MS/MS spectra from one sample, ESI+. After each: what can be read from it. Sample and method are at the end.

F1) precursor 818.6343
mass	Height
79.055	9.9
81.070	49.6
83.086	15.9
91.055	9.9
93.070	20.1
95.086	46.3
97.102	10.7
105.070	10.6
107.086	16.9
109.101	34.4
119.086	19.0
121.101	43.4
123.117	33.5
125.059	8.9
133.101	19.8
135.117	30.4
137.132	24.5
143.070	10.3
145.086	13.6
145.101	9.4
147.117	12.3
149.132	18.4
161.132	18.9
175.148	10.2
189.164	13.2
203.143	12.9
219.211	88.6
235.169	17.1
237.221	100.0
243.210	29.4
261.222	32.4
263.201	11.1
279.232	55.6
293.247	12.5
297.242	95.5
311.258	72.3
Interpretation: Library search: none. Formula: undetermined. Small ions: 161.132 C12H17+, 149.132 C11H17+, 147.117 C11H15+, 145.101 C11H13+, 145.086 C7H13O3+, 143.070 C7H11O3+, 137.132 C10H17+, 135.117 C10H15+, 133.101 C10H13+, 125.059 C7H9O2+, 123.117 C9H15+, 121.101 C9H13+, 119.086 C9H11+, 109.101 C8H13+, 107.086 C8H11+, 105.070 C8H9+, 95.086 C7H11+, 93.070 C7H9+. Observed at 11.6 min.

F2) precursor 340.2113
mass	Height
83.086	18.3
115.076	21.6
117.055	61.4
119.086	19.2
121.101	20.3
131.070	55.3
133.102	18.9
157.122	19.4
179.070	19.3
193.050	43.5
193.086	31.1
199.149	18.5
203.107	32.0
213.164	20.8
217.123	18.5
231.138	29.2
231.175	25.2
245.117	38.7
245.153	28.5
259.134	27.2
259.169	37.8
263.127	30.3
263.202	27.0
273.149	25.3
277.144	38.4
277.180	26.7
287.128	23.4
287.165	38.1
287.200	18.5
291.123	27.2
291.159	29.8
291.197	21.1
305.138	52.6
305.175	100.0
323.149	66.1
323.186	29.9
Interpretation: C18H30NO5+; most likely C18H26O5 as [M+NH4]+. No structure assigned. Observed at 13.7 min.
Assigned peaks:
m/z 83.086 C6H11+
m/z 115.076 C6H11O2+
m/z 117.055 C5H9O3+
m/z 119.086 C9H11+
m/z 121.101 C9H13+
m/z 131.070 C6H11O3+
m/z 133.102 C10H13+
m/z 157.122 C9H17O2+ (loss of C9H13NO3)
m/z 179.070 C10H11O3+ (loss of C8H19NO2)
m/z 193.086 C11H13O3+ (loss of C7H17NO2)
m/z 199.149 C15H19+ (loss of C3H11NO5)
m/z 213.164 C16H21+ (loss of C2H9NO5)
m/z 231.138 C15H19O2+ (loss of C3H11NO3)
m/z 231.175 C16H23O+ (loss of C2H7NO4)
m/z 245.117 C15H17O3+ (loss of C3H13NO2)
m/z 245.153 C16H21O2+ (loss of C2H9NO3)
m/z 259.134 C16H19O3+ (loss of C2H11NO2)
m/z 259.169 C17H23O2+ (loss of CH7NO3)
m/z 263.127 C15H19O4+ (loss of C3H11NO)
m/z 273.149 C17H21O3+ (loss of CH9NO2)
m/z 277.144 C16H21O4+ (loss of C2H9NO)
m/z 277.180 C17H25O3+ (loss of CH5NO2)
m/z 287.165 C18H23O3+ (loss of 2 H2O + NH3)
m/z 291.159 C17H23O4+ (loss of CH7NO)
m/z 305.175 C18H25O4+ (loss of H2O + NH3)
m/z 323.186 C18H27O5+ (loss of NH3)

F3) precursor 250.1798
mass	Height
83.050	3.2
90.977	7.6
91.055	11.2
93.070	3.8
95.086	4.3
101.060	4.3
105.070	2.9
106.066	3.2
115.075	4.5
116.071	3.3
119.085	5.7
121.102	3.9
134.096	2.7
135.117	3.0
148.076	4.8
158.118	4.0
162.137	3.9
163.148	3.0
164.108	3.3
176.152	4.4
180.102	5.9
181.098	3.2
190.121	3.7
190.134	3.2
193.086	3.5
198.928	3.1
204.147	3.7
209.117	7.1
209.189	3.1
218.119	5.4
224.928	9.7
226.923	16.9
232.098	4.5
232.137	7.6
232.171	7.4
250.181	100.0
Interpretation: Tentative composition C15H24NO2+. Observed at 13.1 min.

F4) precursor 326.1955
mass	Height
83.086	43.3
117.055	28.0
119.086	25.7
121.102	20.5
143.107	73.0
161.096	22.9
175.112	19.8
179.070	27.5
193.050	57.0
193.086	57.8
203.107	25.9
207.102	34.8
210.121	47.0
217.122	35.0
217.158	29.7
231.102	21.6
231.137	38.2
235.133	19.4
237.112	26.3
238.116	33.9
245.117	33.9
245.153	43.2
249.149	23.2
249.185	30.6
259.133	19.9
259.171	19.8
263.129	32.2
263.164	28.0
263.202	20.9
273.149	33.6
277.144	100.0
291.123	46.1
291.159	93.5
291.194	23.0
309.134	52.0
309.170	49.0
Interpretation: C17H28NO5+; most likely C17H24O5 as [M+NH4]+. No structure assigned. Observed at 13.5 min.
Assigned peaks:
m/z 83.086 C6H11+
m/z 117.055 C5H9O3+
m/z 119.086 C9H11+
m/z 121.102 C9H13+
m/z 143.107 C8H15O2+ (loss of C9H13NO3)
m/z 161.096 C11H13O+ (loss of C6H15NO4)
m/z 175.112 C12H15O+ (loss of C5H13NO4)
m/z 179.070 C10H11O3+ (loss of C7H17NO2)
m/z 193.086 C11H13O3+ (loss of C6H15NO2)
m/z 207.102 C12H15O3+ (loss of C5H13NO2)
m/z 217.122 C14H17O2+ (loss of C3H11NO3)
m/z 231.102 C14H15O3+ (loss of C3H13NO2)
m/z 231.137 C15H19O2+ (loss of C2H9NO3)
m/z 235.133 C14H19O3+ (loss of C3H9NO2)
m/z 237.112 C13H17O4+ (loss of C4H11NO)
m/z 245.117 C15H17O3+ (loss of C2H11NO2)
m/z 245.153 C16H21O2+ (loss of CH7NO3)
m/z 249.149 C15H21O3+ (loss of C2H7NO2)
m/z 249.185 C16H25O2+ (loss of CH3NO3)
m/z 259.133 C16H19O3+ (loss of CH9NO2)
m/z 263.129 C15H19O4+ (loss of C2H9NO)
m/z 263.164 C16H23O3+ (loss of CH5NO2)
m/z 273.149 C17H21O3+ (loss of 2 H2O + NH3)
m/z 277.144 C16H21O4+ (loss of CH7NO)
m/z 291.159 C17H23O4+ (loss of H2O + NH3)
m/z 309.170 C17H25O5+ (loss of NH3)

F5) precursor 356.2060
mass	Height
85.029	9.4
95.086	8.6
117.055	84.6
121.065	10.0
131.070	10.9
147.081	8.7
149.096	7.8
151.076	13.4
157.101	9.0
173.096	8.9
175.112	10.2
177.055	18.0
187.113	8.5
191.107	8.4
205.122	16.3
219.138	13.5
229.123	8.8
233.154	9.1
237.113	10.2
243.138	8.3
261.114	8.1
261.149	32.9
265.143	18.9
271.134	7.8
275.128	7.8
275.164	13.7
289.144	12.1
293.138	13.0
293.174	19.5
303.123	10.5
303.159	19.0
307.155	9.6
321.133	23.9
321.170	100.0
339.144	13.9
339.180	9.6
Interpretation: C18H30NO6+; most likely C18H26O6 as [M+NH4]+. No structure assigned. Observed at 14.1 min.
Assigned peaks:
m/z 85.029 C4H5O2+
m/z 95.086 C7H11+
m/z 117.055 C5H9O3+
m/z 121.065 C8H9O+
m/z 131.070 C6H11O3+
m/z 147.081 C10H11O+
m/z 149.096 C10H13O+
m/z 151.076 C9H11O2+
m/z 157.101 C12H13+ (loss of C6H17NO6)
m/z 173.096 C12H13O+ (loss of C6H17NO5)
m/z 175.112 C12H15O+ (loss of C6H15NO5)
m/z 177.055 C10H9O3+ (loss of C8H21NO3)
m/z 187.113 C13H15O+ (loss of C5H15NO5)
m/z 191.107 C12H15O2+ (loss of C6H15NO4)
m/z 205.122 C13H17O2+ (loss of C5H13NO4)
m/z 219.138 C14H19O2+ (loss of C4H11NO4)
m/z 229.123 C15H17O2+ (loss of C3H13NO4)
m/z 233.154 C15H21O2+ (loss of C3H9NO4)
m/z 237.113 C13H17O4+ (loss of C5H13NO2)
m/z 243.138 C16H19O2+ (loss of C2H11NO4)
m/z 261.149 C16H21O3+ (loss of C2H9NO3)
m/z 265.143 C15H21O4+ (loss of C3H9NO2)
m/z 271.134 C17H19O3+ (loss of CH11NO3)
m/z 275.128 C16H19O4+ (loss of C2H11NO2)
m/z 275.164 C17H23O3+ (loss of CH7NO3)
m/z 289.144 C17H21O4+ (loss of CH9NO2)
m/z 293.138 C16H21O5+ (loss of C2H9NO)
m/z 293.174 C17H25O4+ (loss of CH5NO2)
m/z 303.159 C18H23O4+ (loss of 2 H2O + NH3)
m/z 321.170 C18H25O5+ (loss of H2O + NH3)
m/z 339.180 C18H27O6+ (loss of NH3)

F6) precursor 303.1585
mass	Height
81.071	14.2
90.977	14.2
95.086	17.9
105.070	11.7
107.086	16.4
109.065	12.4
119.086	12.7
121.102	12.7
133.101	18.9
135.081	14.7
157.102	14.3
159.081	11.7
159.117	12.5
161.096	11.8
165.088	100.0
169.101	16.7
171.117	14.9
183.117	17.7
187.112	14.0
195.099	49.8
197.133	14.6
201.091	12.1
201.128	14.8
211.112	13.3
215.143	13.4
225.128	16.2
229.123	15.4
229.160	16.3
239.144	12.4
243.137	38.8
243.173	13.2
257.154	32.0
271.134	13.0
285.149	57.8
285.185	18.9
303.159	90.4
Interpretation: Tentative composition C18H23O4+. Observed at 13.5 min.
Assigned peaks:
m/z 81.071 C6H9+
m/z 95.086 C7H11+
m/z 105.070 C8H9+ (loss of C10H14O4)
m/z 107.086 C8H11+ (loss of C10H12O4)
m/z 109.065 C7H9O+ (loss of C11H14O3)
m/z 119.086 C9H11+ (loss of C9H12O4)
m/z 121.102 C9H13+ (loss of C9H10O4)
m/z 133.101 C10H13+ (loss of C8H10O4)
m/z 135.081 C9H11O+ (loss of C9H12O3)
m/z 157.102 C12H13+ (loss of C6H10O4)
m/z 159.081 C11H11O+ (loss of C7H12O3)
m/z 159.117 C12H15+ (loss of C6H8O4)
m/z 161.096 C11H13O+ (loss of C7H10O3)
m/z 169.101 C13H13+ (loss of C5H10O4)
m/z 171.117 C13H15+ (loss of C5H8O4)
m/z 183.117 C14H15+ (loss of C4H8O4)
m/z 187.112 C13H15O+ (loss of C5H8O3)
m/z 197.133 C15H17+ (loss of C3H6O4)
m/z 201.091 C13H13O2+ (loss of C5H10O2)
m/z 201.128 C14H17O+ (loss of C4H6O3)
m/z 211.112 C15H15O+ (loss of C3H8O3)
m/z 215.143 C15H19O+ (loss of C3H4O3)
m/z 225.128 C16H17O+ (loss of C2H6O3)
m/z 229.160 C16H21O+ (loss of C2H2O3)
m/z 239.144 C17H19O+ (loss of CH2O2 + H2O)
m/z 243.137 C16H19O2+ (loss of C2H4O2)
m/z 257.154 C17H21O2+ (loss of CH2O2)
m/z 285.149 C18H21O3+ (loss of H2O)
m/z 303.159 precursor

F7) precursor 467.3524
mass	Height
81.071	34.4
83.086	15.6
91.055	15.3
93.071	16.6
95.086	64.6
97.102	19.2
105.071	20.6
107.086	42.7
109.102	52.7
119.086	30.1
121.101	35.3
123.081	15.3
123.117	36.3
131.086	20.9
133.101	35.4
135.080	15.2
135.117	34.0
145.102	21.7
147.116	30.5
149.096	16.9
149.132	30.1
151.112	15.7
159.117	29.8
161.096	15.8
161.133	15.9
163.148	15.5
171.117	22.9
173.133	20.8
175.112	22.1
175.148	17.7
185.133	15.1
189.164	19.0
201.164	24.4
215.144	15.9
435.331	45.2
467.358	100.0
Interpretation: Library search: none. Formula: undetermined. Small ions: 173.133 C13H17+, 171.117 C13H15+, 163.148 C12H19+, 161.133 C12H17+, 159.117 C12H15+, 151.112 C10H15O+, 149.132 C11H17+, 149.096 C10H13O+, 147.116 C11H15+, 145.102 C11H13+, 135.117 C10H15+, 135.080 C9H11O+, 133.101 C10H13+, 131.086 C10H11+, 123.117 C9H15+, 123.081 C8H11O+, 121.101 C9H13+, 119.086 C9H11+, 109.102 C8H13+, 107.086 C8H11+, 97.102 C7H13+, 95.086 C7H11+. Observed at 11.8 min.

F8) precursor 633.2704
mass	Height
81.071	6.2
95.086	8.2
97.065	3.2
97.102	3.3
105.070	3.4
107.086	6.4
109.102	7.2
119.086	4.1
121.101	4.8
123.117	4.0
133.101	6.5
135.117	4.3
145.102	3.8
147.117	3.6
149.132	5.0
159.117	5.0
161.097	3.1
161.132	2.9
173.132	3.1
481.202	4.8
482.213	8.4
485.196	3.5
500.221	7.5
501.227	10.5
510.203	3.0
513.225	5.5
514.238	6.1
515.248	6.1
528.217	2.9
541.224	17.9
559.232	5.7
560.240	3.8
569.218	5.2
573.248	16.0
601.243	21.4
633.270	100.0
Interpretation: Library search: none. Formula: undetermined. Precursor loses CH4O to 601.243. Small ions: 173.132 C13H17+, 161.132 C12H17+, 159.117 C12H15+, 149.132 C11H17+, 147.117 C11H15+, 135.117 C10H15+, 133.101 C10H13+, 123.117 C9H15+, 121.101 C9H13+, 119.086 C9H11+, 109.102 C8H13+, 107.086 C8H11+, 105.070 C8H9+, 97.102 C7H13+, 97.065 C6H9O+. Observed at 11.6 min.

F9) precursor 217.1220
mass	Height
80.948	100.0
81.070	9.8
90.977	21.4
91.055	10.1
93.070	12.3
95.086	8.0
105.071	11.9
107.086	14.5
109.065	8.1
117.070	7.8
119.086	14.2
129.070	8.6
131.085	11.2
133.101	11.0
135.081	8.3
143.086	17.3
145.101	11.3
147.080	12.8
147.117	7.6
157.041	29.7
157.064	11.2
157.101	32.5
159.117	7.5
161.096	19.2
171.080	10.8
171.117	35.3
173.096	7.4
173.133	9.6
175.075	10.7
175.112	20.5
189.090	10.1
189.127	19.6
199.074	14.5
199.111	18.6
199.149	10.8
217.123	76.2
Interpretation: The ion is C14H17O2+. Observed at 14.1 min.
Assigned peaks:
m/z 81.070 C6H9+ (loss of C8H8O2)
m/z 91.055 C7H7+ (loss of C7H10O2)
m/z 93.070 C7H9+ (loss of C7H8O2)
m/z 95.086 C7H11+ (loss of C7H6O2)
m/z 105.071 C8H9+ (loss of C6H8O2)
m/z 107.086 C8H11+ (loss of C6H6O2)
m/z 109.065 C7H9O+ (loss of C7H8O)
m/z 117.070 C9H9+ (loss of C5H8O2)
m/z 119.086 C9H11+ (loss of C5H6O2)
m/z 129.070 C10H9+ (loss of C4H8O2)
m/z 131.085 C10H11+ (loss of C4H6O2)
m/z 133.101 C10H13+ (loss of C4H4O2)
m/z 135.081 C9H11O+ (loss of C5H6O)
m/z 143.086 C11H11+ (loss of C3H6O2)
m/z 145.101 C11H13+ (loss of C3H4O2)
m/z 147.080 C10H11O+ (loss of C4H6O)
m/z 147.117 C11H15+ (loss of C3H2O2)
m/z 157.101 C12H13+ (loss of C2H4O2)
m/z 159.117 C12H15+ (loss of C2H2O2)
m/z 161.096 C11H13O+ (loss of C3H4O)
m/z 171.080 C12H11O+ (loss of C2H6O)
m/z 171.117 C13H15+ (loss of CH2O2)
m/z 173.096 C12H13O+ (loss of C2H4O)
m/z 173.133 C13H17+ (loss of CO2)
m/z 175.075 C11H11O2+ (loss of C3H6)
m/z 175.112 C12H15O+ (loss of C2H2O)
m/z 189.090 C12H13O2+ (loss of C2H4)
m/z 189.127 C13H17O+ (loss of CO)
m/z 199.111 C14H15O+ (loss of H2O)
m/z 217.123 precursor

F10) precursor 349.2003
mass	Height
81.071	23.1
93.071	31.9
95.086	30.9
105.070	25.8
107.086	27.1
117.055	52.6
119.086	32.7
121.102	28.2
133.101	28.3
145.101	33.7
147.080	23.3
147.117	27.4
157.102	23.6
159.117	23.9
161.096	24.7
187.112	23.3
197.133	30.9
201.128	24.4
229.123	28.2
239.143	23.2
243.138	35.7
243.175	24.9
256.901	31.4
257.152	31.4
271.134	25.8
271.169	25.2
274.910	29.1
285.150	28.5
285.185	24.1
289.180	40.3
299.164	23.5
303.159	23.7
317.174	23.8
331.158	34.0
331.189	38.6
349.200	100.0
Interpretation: C20H29O5+; most likely C20H28O5 as [M+H]+. No structure assigned. Observed at 13.1 min.
Assigned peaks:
m/z 81.071 C6H9+
m/z 93.071 C7H9+
m/z 95.086 C7H11+
m/z 105.070 C8H9+
m/z 107.086 C8H11+
m/z 117.055 C5H9O3+
m/z 119.086 C9H11+
m/z 121.102 C9H13+
m/z 133.101 C10H13+
m/z 145.101 C11H13+
m/z 147.080 C10H11O+
m/z 147.117 C11H15+
m/z 157.102 C12H13+ (loss of C8H16O5)
m/z 159.117 C12H15+ (loss of C8H14O5)
m/z 161.096 C11H13O+ (loss of C9H16O4)
m/z 187.112 C13H15O+ (loss of C7H14O4)
m/z 197.133 C15H17+ (loss of C5H12O5)
m/z 201.128 C14H17O+ (loss of C6H12O4)
m/z 229.123 C15H17O2+ (loss of C5H12O3)
m/z 239.143 C17H19O+ (loss of C3H10O4)
m/z 243.138 C16H19O2+ (loss of C4H10O3)
m/z 243.175 C17H23O+ (loss of C3H6O4)
m/z 271.134 C17H19O3+ (loss of C3H10O2)
m/z 271.169 C18H23O2+ (loss of C2H6O3)
m/z 285.185 C19H25O2+ (loss of CH2O2 + H2O)
m/z 289.180 C18H25O3+ (loss of C2H4O2)
m/z 299.164 C19H23O3+ (loss of CH6O2)
m/z 303.159 C18H23O4+ (loss of C2H6O)
m/z 317.174 C19H25O4+ (loss of CH4O)
m/z 349.200 precursor

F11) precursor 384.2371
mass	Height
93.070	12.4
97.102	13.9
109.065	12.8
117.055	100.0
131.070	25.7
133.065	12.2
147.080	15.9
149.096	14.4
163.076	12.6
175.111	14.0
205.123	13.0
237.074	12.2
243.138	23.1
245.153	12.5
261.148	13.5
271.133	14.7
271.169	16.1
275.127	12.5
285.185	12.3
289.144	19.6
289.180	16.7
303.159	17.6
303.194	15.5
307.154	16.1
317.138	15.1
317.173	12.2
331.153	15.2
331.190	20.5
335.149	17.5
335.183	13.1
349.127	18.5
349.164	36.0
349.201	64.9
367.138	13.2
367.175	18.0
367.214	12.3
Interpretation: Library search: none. Formula: undetermined. Precursor loses H2O + NH3 to 349.201. Small ions: 149.096 C10H13O+, 131.070 C6H11O3+, 117.055 C5H9O3+, 109.065 C7H9O+, 97.102 C7H13+. Observed at 13.5 min.

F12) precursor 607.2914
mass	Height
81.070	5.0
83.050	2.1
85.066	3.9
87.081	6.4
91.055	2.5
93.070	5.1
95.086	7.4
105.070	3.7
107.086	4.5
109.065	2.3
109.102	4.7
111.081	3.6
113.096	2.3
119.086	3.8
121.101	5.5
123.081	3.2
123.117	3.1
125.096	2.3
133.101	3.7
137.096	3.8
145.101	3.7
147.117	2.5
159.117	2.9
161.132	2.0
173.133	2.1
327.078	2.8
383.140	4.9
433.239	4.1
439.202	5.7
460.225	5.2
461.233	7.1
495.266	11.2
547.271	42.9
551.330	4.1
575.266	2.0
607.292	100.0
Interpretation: Tentative composition C36H39N4O5+. This scan alone may not settle the call. Observed at 12.0 min.
Assigned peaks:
m/z 81.070 C6H9+
m/z 83.050 C5H7O+
m/z 85.066 C5H9O+
m/z 87.081 C5H11O+
m/z 91.055 C7H7+
m/z 93.070 C7H9+
m/z 95.086 C7H11+
m/z 105.070 C8H9+
m/z 107.086 C8H11+
m/z 109.065 C7H9O+
m/z 109.102 C8H13+
m/z 111.081 C7H11O+
m/z 113.096 C7H13O+
m/z 119.086 C9H11+
m/z 121.101 C9H13+
m/z 123.081 C8H11O+
m/z 123.117 C9H15+
m/z 125.096 C8H13O+
m/z 133.101 C10H13+
m/z 137.096 C9H13O+
m/z 145.101 C11H13+
m/z 147.117 C11H15+
m/z 159.117 C12H15+
m/z 161.132 C12H17+
m/z 173.133 C13H17+
m/z 383.140 C24H19N2O3+
m/z 433.239 C29H29N4+ (loss of C7H10O5)
m/z 439.202 C28H27N2O3+ (loss of C8H12N2O2)
m/z 461.233 C30H29N4O+ (loss of C6H10O4)
m/z 495.266 C35H33N3+•
m/z 547.271 C34H35N4O3+ (loss of C2H4O2)
m/z 575.266 C35H35N4O4+ (loss of CH4O)
m/z 607.292 precursor

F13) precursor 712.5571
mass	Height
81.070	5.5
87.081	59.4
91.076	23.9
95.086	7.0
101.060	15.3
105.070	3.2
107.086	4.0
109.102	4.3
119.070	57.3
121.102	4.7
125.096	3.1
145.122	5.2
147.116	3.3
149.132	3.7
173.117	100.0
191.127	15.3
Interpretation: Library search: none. Formula: undetermined. Small ions: 173.117 C9H17O3+, 145.122 C8H17O2+, 119.070 C5H11O3+, 101.060 C5H9O2+, 95.086 C7H11+, 91.076 C4H11O2+. Observed at 11.8 min.

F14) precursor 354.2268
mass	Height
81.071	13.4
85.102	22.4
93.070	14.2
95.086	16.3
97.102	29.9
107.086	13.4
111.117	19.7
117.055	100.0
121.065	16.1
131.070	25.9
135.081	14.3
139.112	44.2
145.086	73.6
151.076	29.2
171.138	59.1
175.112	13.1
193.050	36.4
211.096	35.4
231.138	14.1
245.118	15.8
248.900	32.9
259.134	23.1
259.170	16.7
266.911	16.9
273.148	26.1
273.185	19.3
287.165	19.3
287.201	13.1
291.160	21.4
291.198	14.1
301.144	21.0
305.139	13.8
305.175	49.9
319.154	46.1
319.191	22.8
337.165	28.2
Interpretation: C19H32NO5+; most likely C19H28O5 as [M+NH4]+. No structure assigned. Observed at 13.3 min.
Assigned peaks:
m/z 81.071 C6H9+
m/z 85.102 C6H13+
m/z 93.070 C7H9+
m/z 95.086 C7H11+
m/z 97.102 C7H13+
m/z 107.086 C8H11+
m/z 111.117 C8H15+
m/z 117.055 C5H9O3+
m/z 121.065 C8H9O+
m/z 131.070 C6H11O3+
m/z 135.081 C9H11O+
m/z 139.112 C9H15O+
m/z 145.086 C7H13O3+
m/z 151.076 C9H11O2+
m/z 171.138 C10H19O2+ (loss of C9H13NO3)
m/z 175.112 C12H15O+ (loss of C7H17NO4)
m/z 193.050 C10H9O4+ (loss of C9H23NO)
m/z 211.096 C11H15O4+ (loss of C8H17NO)
m/z 259.170 C17H23O2+ (loss of C2H9NO3)
m/z 273.148 C17H21O3+ (loss of C2H11NO2)
m/z 273.185 C18H25O2+ (loss of CH7NO3)
m/z 287.165 C18H23O3+ (loss of CH9NO2)
m/z 291.160 C17H23O4+ (loss of C2H9NO)
m/z 305.175 C18H25O4+ (loss of CH7NO)
m/z 319.191 C19H27O4+ (loss of H2O + NH3)

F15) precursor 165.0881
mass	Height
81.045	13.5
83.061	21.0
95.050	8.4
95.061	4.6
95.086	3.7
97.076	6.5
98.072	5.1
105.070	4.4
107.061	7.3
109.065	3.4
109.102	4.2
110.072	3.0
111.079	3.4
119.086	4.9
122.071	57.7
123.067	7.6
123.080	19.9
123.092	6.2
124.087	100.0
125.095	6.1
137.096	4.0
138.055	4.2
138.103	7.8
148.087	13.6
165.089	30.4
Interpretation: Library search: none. Formula: undetermined. Small ions: 148.087 C8H10N3+, 124.087 C6H10N3+, 123.092 C7H11N2+, 123.067 C5H7N4+, 122.071 C6H8N3+, 98.072 C4H8N3+, 97.076 C5H9N2+. Observed at 12.2 min.

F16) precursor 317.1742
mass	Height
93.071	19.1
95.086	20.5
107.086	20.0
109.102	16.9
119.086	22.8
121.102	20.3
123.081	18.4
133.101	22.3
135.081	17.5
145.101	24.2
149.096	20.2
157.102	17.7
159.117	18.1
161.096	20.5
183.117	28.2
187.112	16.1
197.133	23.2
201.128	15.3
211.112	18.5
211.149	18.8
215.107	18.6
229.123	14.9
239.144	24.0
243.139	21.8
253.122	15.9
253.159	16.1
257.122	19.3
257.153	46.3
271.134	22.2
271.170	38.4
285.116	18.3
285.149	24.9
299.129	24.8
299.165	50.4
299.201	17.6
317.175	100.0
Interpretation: C19H25O4+; most likely C19H24O4 as [M+H]+. No structure assigned. Observed at 13.6 min.
Assigned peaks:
m/z 93.071 C7H9+
m/z 95.086 C7H11+
m/z 107.086 C8H11+
m/z 109.102 C8H13+
m/z 119.086 C9H11+ (loss of C10H14O4)
m/z 121.102 C9H13+ (loss of C10H12O4)
m/z 123.081 C8H11O+ (loss of C11H14O3)
m/z 133.101 C10H13+ (loss of C9H12O4)
m/z 135.081 C9H11O+ (loss of C10H14O3)
m/z 145.101 C11H13+ (loss of C8H12O4)
m/z 149.096 C10H13O+ (loss of C9H12O3)
m/z 157.102 C12H13+ (loss of C7H12O4)
m/z 159.117 C12H15+ (loss of C7H10O4)
m/z 161.096 C11H13O+ (loss of C8H12O3)
m/z 183.117 C14H15+ (loss of C5H10O4)
m/z 187.112 C13H15O+ (loss of C6H10O3)
m/z 197.133 C15H17+ (loss of C4H8O4)
m/z 201.128 C14H17O+ (loss of C5H8O3)
m/z 211.112 C15H15O+ (loss of C4H10O3)
m/z 211.149 C16H19+ (loss of C3H6O4)
m/z 215.107 C14H15O2+ (loss of C5H10O2)
m/z 229.123 C15H17O2+ (loss of C4H8O2)
m/z 239.144 C17H19O+ (loss of C2H6O3)
m/z 243.139 C16H19O2+ (loss of C3H6O2)
m/z 253.122 C17H17O2+ (loss of C2H8O2)
m/z 253.159 C18H21O+ (loss of CH2O2 + H2O)
m/z 257.153 C17H21O2+ (loss of C2H4O2)
m/z 271.134 C17H19O3+ (loss of C2H6O)
m/z 271.170 C18H23O2+ (loss of CH2O2)
m/z 285.149 C18H21O3+ (loss of CH4O)
m/z 299.165 C19H23O3+ (loss of H2O)
m/z 317.175 precursor

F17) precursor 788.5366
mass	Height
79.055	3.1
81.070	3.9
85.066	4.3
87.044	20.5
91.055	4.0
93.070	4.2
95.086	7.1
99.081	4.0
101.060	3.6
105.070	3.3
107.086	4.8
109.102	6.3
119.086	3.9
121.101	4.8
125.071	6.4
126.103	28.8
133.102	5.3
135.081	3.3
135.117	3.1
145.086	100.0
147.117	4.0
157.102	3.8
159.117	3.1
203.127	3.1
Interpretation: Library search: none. Formula: undetermined. Small ions: 145.086 C7H13O3+, 133.102 C10H13+, 126.103 C6H12N3+, 125.071 C6H9N2O+, 109.102 C8H13+, 87.044 C4H7O2+. Observed at 12.0 min.

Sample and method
Source given for the study: environmental samples
Instrument: Q Exactive
Preparation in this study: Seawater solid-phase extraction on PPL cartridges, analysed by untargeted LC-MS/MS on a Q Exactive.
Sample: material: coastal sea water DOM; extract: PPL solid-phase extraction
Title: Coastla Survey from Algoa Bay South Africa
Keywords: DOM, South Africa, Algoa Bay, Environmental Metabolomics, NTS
